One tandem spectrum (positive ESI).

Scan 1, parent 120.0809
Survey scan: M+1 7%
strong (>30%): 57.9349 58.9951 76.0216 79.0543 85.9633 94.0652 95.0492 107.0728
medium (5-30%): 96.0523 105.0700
The ion is C8H10N+. A better scan would help confirm this. Much of the strong signal is not assigned to this ion. RT = 198 s Energy setting: 35.

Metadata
Instrument: Thermo Orbitrap ID-X tribrid
Study design: Plasma metabolomics of adult COVID-19 patients to find metabolite changes linked to disease severity (non-severe outpatients versus severe hospitalized patients).
Run type: pooled QC
This injection: chromatography: Reversed phase; Thermo Accucore C18 (100 2.1mm, 2.6um); material: Blood (plasma)
Project: Metabolomics of COVID patients
